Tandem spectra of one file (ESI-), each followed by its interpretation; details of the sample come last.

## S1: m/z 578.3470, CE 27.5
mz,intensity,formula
59.0139,15,C2H3O2-
78.9591,6,O3P-
242.0801,2,
279.2332,100,C18H31O2-
504.3103,26,C25H47NO7P-
Interpretation: Tentatively the lipid LPC 18:2 (C26H50NO7P, [M+CH3COO]-).

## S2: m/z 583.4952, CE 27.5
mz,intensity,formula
92.1013,8,
120.0929,2,
253.2178,100,C16H29O2-
421.8464,2,
529.8030,2,
570.9836,2,
574.0483,2,
Interpretation: Tentative composition C35H67O6-.

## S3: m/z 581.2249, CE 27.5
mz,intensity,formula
59.0139,100,C2H3O2-
109.0297,4,
116.9286,15,
121.0296,4,C7H5O2-
125.0243,2,
135.0452,7,C8H7O2-
153.0195,3,
159.0448,3,
160.0530,7,
161.0610,2,
175.0763,7,C11H11O2-
177.0555,2,
178.0635,2,
179.0348,4,
269.0823,13,C16H13O4-
281.0819,2,
283.0974,6,C17H15O4-
299.0930,9,C17H15O5-
311.0930,14,C18H15O5-
314.1164,17,C18H18O5-•
326.1162,13,C19H18O5-•
329.1398,68,C19H21O5-
341.1399,26,C20H21O5-
359.1514,3,
Interpretation: Tentative composition C28H37O13-.

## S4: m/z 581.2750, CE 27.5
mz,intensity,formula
59.0139,55,C2H3O2-
60.9197,12,
62.9972,12,
71.0137,17,C3H3O2-
90.0160,14,
101.0242,18,C4H5O3-
134.0366,18,C8H6O2-•
291.1962,24,C18H27O3-
309.2078,92,C18H29O4-
333.2084,19,
416.2295,17,
429.6685,15,
545.2920,100,
Interpretation: Likely formula C27H46O11 ([M+Cl]-, ion C27H46ClO11-).

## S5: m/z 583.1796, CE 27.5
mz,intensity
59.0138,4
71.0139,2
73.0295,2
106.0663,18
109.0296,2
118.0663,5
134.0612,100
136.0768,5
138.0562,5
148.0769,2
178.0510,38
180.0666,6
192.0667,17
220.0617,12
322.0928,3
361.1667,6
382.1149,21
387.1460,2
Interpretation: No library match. No confident formula. Fragments with one fitting formula: 138.0562 C7H8NO2-, 106.0663 C7H8N-.

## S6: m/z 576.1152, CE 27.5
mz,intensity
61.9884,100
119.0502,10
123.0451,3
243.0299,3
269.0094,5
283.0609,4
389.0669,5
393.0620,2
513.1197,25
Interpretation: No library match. Ranked ion formulas (unconfirmed): C29H22NO12- (98% of fragment height). If C29H22NO12-: peaks explained: 389.0669 C22H13O7-, 119.0502 C8H7O-.

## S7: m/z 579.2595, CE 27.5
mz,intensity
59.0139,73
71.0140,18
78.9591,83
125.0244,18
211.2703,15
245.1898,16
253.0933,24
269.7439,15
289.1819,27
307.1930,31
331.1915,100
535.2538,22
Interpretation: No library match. No confident formula. Fragments with one fitting formula: 125.0244 C6H5O3-, 71.0140 C3H3O2-, 59.0139 C2H3O2-.

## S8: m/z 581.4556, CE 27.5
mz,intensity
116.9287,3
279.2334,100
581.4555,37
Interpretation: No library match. Ranked ion formulas (unconfirmed): C31H66O7P- (65% of fragment height).

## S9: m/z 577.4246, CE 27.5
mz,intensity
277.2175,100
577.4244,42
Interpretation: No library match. Ranked ion formulas (unconfirmed): C31H62O7P- (73% of fragment height).

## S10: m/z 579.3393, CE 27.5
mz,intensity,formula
59.0139,6,C2H3O2-
93.0708,3,
227.1655,11,C13H23O3-
327.2545,13,C19H35O4-
339.2528,4,
357.2652,100,C20H37O5-
Interpretation: Tentative composition C28H51O12-.

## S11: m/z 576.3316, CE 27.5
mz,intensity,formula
59.0138,19,C2H3O2-
78.9590,8,O3P-
242.0802,3,
277.2175,100,C18H29O2-
502.2949,31,C25H45NO7P-
Interpretation: Likely formula C26H48NO7P ([M+CH3COO]-, ion C28H51NO9P-).

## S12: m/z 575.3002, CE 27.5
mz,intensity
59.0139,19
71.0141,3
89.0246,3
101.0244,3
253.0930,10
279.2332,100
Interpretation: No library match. Ranked ion formulas (unconfirmed): C28H48O10P- (100% of fragment height); C27H47N2O9S- (100% of fragment height). Fragments with one fitting formula: 59.0139 C2H3O2-.

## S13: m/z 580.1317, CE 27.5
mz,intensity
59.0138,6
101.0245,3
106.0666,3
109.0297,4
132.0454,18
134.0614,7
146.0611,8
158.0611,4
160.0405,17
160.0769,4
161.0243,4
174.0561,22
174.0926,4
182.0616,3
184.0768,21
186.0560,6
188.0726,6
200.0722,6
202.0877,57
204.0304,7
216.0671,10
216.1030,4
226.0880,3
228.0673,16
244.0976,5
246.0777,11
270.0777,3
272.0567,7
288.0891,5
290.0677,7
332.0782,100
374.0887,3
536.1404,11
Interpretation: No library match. Ranked ion formulas (unconfirmed): C25H26NO15- (94% of fragment height). The first would be C25H27NO15 as [M-H]-. If C25H26NO15-: fragment formulas: 536.1404 C24H26NO13-, 332.0782 C16H14NO7-, 290.0677 C14H12NO6-, 272.0567 C14H10NO5-, 246.0777 C13H12NO4-, 244.0976 C14H14NO3-, 228.0673 C13H10NO3-, 216.0671 C12H10NO3-, 204.0304 C10H6NO4-, 202.0877 C12H12NO2-, 200.0722 C12H10NO2-, 188.0726 C11H10NO2-, 186.0560 C11H8NO2-, 184.0768 C12H10NO-, 174.0561 C10H8NO2-, 160.0405 C9H6NO2-, 146.0611 C9H8NO-, 134.0614 C8H8NO-, 132.0454 C8H6NO-, 59.0138 C2H3O2-.

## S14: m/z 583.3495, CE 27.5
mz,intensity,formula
57.0345,13,C3H5O-
59.0139,21,C2H3O2-
71.0138,12,C3H3O2-
71.0502,15,C4H7O-
73.0294,50,C3H5O2-
83.0503,38,C5H7O-
85.0295,27,C4H5O2-
87.0086,15,C3H3O3-
96.9601,4,
101.0607,9,C5H9O2-
109.0295,10,C6H5O2-
109.0659,12,C7H9O-
111.0454,7,C6H7O2-
113.0246,8,C5H5O3-
125.0608,30,C7H9O2-
127.0766,8,C7H11O2-
133.0296,5,C8H5O2-
135.0454,8,C8H7O2-
143.0712,5,C7H11O3-
145.0871,100,C7H13O3-
151.0396,5,C8H7O3-
153.0194,13,C7H5O4-
161.0246,9,C9H5O3-
187.0767,17,C12H11O2-
195.0299,7,C9H7O5-
231.0672,3,
257.0827,13,C15H13O4-
273.1497,6,C17H21O3-
283.1703,4,C19H23O2-
301.1823,8,
319.1913,13,C19H27O4-
361.2035,3,
391.2120,4,
429.2647,4,
465.2869,39,C26H41O7-
523.3284,89,C29H47O8-
Interpretation: Likely formula C29H48O8 ([M+CH3COO]-, ion C31H51O10-). Likely class: Steroids and steroid derivatives.

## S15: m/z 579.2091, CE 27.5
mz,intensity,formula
59.0138,100,C2H3O2-
109.0296,2,
145.0293,4,
161.0242,3,
163.0397,2,
175.0396,4,C10H7O3-
202.0875,4,
222.0531,2,
263.0706,3,
269.0823,4,C16H13O4-
279.0657,2,
281.0823,6,C17H13O4-
293.0821,2,
294.0903,3,
297.0776,16,C17H13O5-
309.0774,20,C18H13O5-
309.1125,4,C19H17O4-
312.1011,14,C18H16O5-•
323.0913,4,
324.1008,14,C19H16O5-•
327.1243,45,C19H19O5-
332.0772,4,
339.1241,38,C20H19O5-
Interpretation: Likely Dehydrodiconiferyl alcohol 4-O-beta-D-glucopyranoside, COc1cc(C2Oc3c(OC)cc(C=CCO)cc3C2CO)ccc1OC1OC(CO)C(O)C(O)C1O or a close isomer (C26H32O11, [M+CH3COO]-).
Candidates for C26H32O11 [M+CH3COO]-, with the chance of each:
  Dehydrodiconiferyl alcohol 4-O-beta-D-glucopyranoside, COc1cc(C2Oc3c(OC)cc(C=CCO)cc3C2CO)ccc1OC1OC(CO)C(O)C(O)C1O: 0.36
  COc1cc(C2Oc3c(OC)cc(C=CCO)cc3C2COC2OC(CO)C(O)C(O)C2O)ccc1O: 0.10
  COc1cc(C2Oc3c(OC)cc(C=CCOC4OC(CO)C(O)C(O)C4O)cc3C2CO)ccc1O: 0.10
  COc1cc(C2Oc3c(OC)cc(C4(O)CC4)cc3C2CO)ccc1OC1OC(CO)C(O)C(O)C1O: 0.04
  not listed: 0.40

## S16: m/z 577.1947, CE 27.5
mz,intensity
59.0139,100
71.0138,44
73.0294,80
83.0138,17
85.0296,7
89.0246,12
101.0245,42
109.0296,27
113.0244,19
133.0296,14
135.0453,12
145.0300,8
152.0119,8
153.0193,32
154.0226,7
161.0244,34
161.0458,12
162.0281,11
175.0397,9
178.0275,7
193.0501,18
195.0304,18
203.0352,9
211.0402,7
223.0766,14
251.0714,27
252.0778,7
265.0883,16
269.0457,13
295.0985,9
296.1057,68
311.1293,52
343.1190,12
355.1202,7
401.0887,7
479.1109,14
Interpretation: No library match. No confident formula. Fragments with one fitting formula: 161.0458 C6H9O5-, 113.0244 C5H5O3-, 109.0296 C6H5O2-, 101.0245 C4H5O3-, 89.0246 C3H5O3-, 85.0296 C4H5O2-, 83.0138 C4H3O2-, 73.0294 C3H5O2-, 71.0138 C3H3O2-, 59.0139 C2H3O2-.

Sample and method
Source given for the study: Alsophila spinulosa
Acquired on: Q Exactive
Title: Reference metabolome of Alsophila spinulosa, several tissues, redundant spectra removed
